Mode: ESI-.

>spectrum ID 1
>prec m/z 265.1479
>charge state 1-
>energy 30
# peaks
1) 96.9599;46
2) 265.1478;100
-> Likely formula C12H26O4S ([M-H]-, ion C12H25O4S-). Estimated probability 0.77. Elutes at 74 s.
Fragment ions: 96.9599 HO4S-; 265.1478 C12H25O4S- precursor
Ranked candidates for C12H26O4S [M-H]-: Dodecyl sulfate, CCCCCCCCCCCCOS(=O)(=O)O (0.30); dodecan-5-yl hydrogen sulfate, CCCCCCCC(CCCC)OS(=O)(=O)O (0.06); dodecan-4-yl hydrogen sulfate, CCCCCCCCC(CCC)OS(=O)(=O)O (0.05); dodecan-6-yl hydrogen sulfate, CCCCCCC(CCCCC)OS(=O)(=O)O (0.04); none of these (0.55)

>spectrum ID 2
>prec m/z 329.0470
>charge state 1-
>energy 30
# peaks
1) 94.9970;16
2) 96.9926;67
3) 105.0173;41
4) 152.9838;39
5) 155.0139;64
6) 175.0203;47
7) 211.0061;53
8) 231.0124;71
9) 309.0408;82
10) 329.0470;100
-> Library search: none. No confident formula. Losses from the precursor: HF to 309.0408. Elutes at 72 s.

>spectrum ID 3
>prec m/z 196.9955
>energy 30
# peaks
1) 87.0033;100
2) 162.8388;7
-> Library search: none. Formula candidates: C6H5N4S2- (62% of fragment height); C8H6ClN2S- (56% of fragment height). Elutes at 73 s.

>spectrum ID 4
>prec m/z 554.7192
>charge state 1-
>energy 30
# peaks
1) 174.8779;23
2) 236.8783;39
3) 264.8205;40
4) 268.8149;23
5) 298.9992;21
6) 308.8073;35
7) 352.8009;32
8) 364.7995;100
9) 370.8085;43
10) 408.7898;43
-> Likely inorganic or metal-containing ion. Estimated probability 0.65. Elutes at 3 s.

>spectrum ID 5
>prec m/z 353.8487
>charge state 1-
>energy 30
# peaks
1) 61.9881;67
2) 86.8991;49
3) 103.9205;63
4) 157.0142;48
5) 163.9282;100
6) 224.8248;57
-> Likely inorganic or metal-containing ion. Estimated probability 0.65. Elutes at 3 s.

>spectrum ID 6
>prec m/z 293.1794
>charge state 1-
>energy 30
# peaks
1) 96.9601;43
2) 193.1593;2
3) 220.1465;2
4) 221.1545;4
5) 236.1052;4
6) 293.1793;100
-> Likely formula C14H30O4S ([M-H]-, ion C14H29O4S-). Estimated probability 0.78. Elutes at 73 s.
Fragment ions: 96.9601 HO4S-; 193.1593 C13H21O-; 221.1545 C14H21O2-; 293.1793 C14H29O4S- precursor
Ranked candidates for C14H30O4S [M-H]-: Myristyl sulfate, CCCCCCCCCCCCCCOS(=O)(=O)O (0.14); sodium-tetradecyl-sulfate, CCCCC(CC)CCC(CC(C)C)OS(=O)(=O)O (0.13); none of these (0.73)

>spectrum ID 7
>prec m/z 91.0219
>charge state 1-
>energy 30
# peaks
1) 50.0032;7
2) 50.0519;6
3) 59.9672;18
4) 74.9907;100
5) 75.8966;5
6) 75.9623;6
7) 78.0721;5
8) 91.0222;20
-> Best ion formula, uncertain: C3H7OS-. This scan alone may not settle the call. Estimated probability 0.88. Elutes at 73 s.
Fragment ions: 74.9907 C2H3OS-; 91.0222 C3H7OS- precursor

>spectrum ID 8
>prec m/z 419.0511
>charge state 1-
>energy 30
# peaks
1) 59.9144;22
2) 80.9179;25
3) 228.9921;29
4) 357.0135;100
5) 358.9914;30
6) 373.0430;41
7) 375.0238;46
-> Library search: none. No confident formula. Losses from the precursor: CH2O2 to 373.0430. Elutes at 72 s.

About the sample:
Mass spectrometer: Thermo Q Exactive HF hybrid Orbitrap
This injection: run type: pooled QC; material: HEK cells; chromatography: HILIC; XBridge BEH Amide (100 x 2.1mm,2.5um)
Data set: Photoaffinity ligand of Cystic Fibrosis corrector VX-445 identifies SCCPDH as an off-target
